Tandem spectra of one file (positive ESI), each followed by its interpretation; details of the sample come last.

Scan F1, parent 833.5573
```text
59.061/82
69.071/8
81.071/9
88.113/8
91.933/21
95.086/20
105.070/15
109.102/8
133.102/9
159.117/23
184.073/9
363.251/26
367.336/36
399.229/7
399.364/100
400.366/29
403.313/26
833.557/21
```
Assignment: Low-mass fragments fit 133.102 C10H13+, 105.070 C8H9+, 95.086 C7H11+, 81.071 C6H9+, 59.061 C2H7N2+. No formula scored well. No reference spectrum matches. It comes off at 15.6 min.

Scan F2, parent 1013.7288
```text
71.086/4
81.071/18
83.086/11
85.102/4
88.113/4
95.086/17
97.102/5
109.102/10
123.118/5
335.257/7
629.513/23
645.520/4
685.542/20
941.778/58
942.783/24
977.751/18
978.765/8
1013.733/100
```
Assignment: Mass differences fit HCl to 977.751. Low-mass fragments fit 123.118 C9H15+, 109.102 C8H13+, 95.086 C7H11+, 83.086 C6H11+, 81.071 C6H9+. No formula scored well. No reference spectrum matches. It comes off at 15.5 min.

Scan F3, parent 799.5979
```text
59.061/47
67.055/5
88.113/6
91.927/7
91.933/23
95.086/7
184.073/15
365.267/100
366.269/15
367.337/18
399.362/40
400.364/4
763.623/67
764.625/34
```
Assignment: Best ion formula, uncertain: C44H84N2O8P+. This ion alone may not settle the call. It comes off at 15.4 min.

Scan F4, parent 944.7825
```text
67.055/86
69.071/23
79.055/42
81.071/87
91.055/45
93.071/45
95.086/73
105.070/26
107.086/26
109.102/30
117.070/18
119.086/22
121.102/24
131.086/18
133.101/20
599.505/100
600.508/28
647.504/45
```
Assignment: Low-mass fragments fit 95.086 C7H11+, 93.071 C7H9+, 91.055 C7H7+, 81.071 C6H9+, 67.055 C5H7+. No formula scored well. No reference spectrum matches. It comes off at 15.7 min.

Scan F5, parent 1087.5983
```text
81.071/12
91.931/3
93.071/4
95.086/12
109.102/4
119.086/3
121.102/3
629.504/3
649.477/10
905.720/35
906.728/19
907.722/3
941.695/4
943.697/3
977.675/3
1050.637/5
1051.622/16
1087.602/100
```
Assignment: Mass differences fit HCl to 1051.622. Low-mass fragments fit 121.102 C9H13+, 109.102 C8H13+, 95.086 C7H11+, 93.071 C7H9+, 81.071 C6H9+. No formula scored well. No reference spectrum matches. It comes off at 15.5 min.

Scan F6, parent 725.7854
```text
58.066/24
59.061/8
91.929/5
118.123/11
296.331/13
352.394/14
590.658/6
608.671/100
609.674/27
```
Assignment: Low-mass fragments fit 118.123 C6H16NO+, 59.061 C2H7N2+, 58.066 C3H8N+. No formula scored well. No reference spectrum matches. It comes off at 15.6 min.

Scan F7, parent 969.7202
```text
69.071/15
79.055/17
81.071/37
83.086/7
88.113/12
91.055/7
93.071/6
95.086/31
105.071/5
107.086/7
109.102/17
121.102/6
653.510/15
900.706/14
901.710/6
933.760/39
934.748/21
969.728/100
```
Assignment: Low-mass fragments fit 109.102 C8H13+, 95.086 C7H11+, 81.071 C6H9+, 79.055 C6H7+, 69.071 C5H9+. No formula scored well. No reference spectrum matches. It comes off at 15.6 min.

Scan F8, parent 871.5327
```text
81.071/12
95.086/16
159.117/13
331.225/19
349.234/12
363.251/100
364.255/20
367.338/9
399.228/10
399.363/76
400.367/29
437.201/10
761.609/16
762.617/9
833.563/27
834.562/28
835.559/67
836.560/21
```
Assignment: Mass differences fit HCl to 835.559. Low-mass fragments fit 95.086 C7H11+, 81.071 C6H9+. No formula scored well. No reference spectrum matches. It comes off at 15.6 min.

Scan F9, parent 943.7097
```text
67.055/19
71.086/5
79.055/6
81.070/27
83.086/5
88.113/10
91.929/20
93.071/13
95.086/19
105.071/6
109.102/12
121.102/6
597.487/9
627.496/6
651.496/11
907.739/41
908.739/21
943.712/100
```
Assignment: C58H96NaO8+; most likely C29H48O4 as [2M+Na]+. No structure assigned. This ion alone may not settle the call. Estimated probability 0.79. It comes off at 15.6 min.

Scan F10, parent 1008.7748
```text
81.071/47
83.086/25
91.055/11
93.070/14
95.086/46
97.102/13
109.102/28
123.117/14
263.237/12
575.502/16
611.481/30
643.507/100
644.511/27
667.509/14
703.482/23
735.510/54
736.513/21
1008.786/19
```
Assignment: Low-mass fragments fit 109.102 C8H13+, 95.086 C7H11+, 93.070 C7H9+, 83.086 C6H11+, 81.071 C6H9+. No formula scored well. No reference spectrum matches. It comes off at 15.5 min.

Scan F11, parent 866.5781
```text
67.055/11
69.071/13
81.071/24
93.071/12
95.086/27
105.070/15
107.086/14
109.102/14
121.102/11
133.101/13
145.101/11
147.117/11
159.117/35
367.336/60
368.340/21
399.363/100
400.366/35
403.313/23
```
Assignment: Low-mass fragments fit 109.102 C8H13+, 107.086 C8H11+, 105.070 C8H9+, 95.086 C7H11+, 81.071 C6H9+. No formula scored well. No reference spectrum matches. It comes off at 15.6 min.

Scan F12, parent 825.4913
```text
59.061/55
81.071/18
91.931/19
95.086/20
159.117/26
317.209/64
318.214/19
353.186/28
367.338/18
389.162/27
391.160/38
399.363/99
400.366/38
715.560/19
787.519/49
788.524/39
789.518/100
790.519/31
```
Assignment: Mass differences fit HCl to 789.518. Low-mass fragments fit 95.086 C7H11+, 81.071 C6H9+, 59.061 C2H7N2+. No formula scored well. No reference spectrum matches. It comes off at 15.5 min.

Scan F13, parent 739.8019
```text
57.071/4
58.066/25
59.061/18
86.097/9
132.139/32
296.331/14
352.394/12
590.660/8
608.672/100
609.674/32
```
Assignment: Low-mass fragments fit 132.139 C7H18NO+, 86.097 C5H12N+, 59.061 C2H7N2+, 58.066 C3H8N+. No formula scored well. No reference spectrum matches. It comes off at 15.5 min.

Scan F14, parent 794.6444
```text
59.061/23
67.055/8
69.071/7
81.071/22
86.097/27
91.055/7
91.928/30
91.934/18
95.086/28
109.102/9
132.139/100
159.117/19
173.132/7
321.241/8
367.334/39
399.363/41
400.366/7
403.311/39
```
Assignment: Low-mass fragments fit 132.139 C7H18NO+, 95.086 C7H11+, 86.097 C5H12N+, 81.071 C6H9+, 59.061 C2H7N2+. No formula scored well. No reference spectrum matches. It comes off at 15.5 min.

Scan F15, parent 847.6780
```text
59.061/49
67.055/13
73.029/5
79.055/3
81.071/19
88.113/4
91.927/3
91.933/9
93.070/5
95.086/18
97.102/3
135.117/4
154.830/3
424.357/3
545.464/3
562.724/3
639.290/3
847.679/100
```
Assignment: Best ion formula, uncertain: C53H92NaO6+. A better scan would help confirm this. Estimated probability 0.71. It comes off at 15.6 min.

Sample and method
Sample origin: Homo sapiens
Instrument: Q-Exactive
Preparation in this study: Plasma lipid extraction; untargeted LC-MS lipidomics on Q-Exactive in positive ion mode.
Material: plasma
Clinical group: early-stage lung cancer
Method: positive mode LC-MS, Q-Exactive
Data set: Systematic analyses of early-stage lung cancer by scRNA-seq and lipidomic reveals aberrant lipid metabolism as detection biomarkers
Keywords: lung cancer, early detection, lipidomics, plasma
